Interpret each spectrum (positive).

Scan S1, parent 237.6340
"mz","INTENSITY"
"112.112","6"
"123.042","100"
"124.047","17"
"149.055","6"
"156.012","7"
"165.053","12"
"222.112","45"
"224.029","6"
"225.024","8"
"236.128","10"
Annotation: No confident match or formula. Eluted at 2.2 min.

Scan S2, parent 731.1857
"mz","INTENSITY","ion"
"120.042","26",""
"121.029","100","C7H5O2+"
"122.033","22",""
"283.083","55","C13H15O7+"
"285.132","16","C14H21O6+"
"300.065","17",""
"329.064","38","C17H13O7+"
"449.105","45","C21H21O11+"
"495.023","25",""
"731.177","87","precursor"
Annotation: Ion formula probably C34H35O18+. Estimated probability 0.58. Eluted at 2.7 min.
Candidates for C34H34O18 [M+H]+, with the chance of each: O=C(OCC1OC(Oc2c(-c3ccc(O)cc3)oc3cc(OC4OC(CO)C(O)C(O)C4O)cc(O)c3c2=O)C(O)C(O)C1O)c1ccc(O)cc1, p=15%; O=C(OC1C(CO)OC(Oc2c(-c3ccc(O)cc3)oc3cc(OC4OC(CO)C(O)C(O)C4O)cc(O)c3c2=O)C(O)C1O)c1ccc(O)cc1, p=9%; Isorientin 4'-O-glucoside 2''-O-p-hydroxybenzoagte, O=C(OC1C(c2c(O)cc3oc(-c4ccc(OC5OC(CO)C(O)C(O)C5O)c(O)c4)cc(=O)c3c2O)OC(CO)C(O)C1O)c1ccc(O)cc1, p=8%; other, p=68%

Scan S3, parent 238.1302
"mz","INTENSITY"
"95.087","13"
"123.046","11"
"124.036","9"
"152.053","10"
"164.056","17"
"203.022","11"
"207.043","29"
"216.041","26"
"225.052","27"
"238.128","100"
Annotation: Not annotated. Eluted at 1.8 min.

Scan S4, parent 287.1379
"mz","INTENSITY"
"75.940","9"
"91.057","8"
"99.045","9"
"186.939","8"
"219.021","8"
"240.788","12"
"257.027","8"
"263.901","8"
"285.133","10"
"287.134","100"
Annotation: Composition C14H20N2NaO3+; not identified further. Another ion of the same compound would help confirm this. Eluted at 2.0 min.

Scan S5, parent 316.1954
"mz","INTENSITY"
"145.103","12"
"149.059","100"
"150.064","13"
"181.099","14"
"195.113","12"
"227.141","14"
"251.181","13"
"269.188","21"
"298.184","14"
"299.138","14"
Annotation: Losses from the precursor: H2O to 298.184. Eluted at 3.3 min.

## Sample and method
Species: Homo sapiens
Mass spectrometer: impact
This injection: time: day 24; material: feces; extract: ethanol-water (9:1); method: C18 reverse phase, ESI positive, Maxis Impact HD; clinical group: healthy
Data set: Malawi Legume Study
Repository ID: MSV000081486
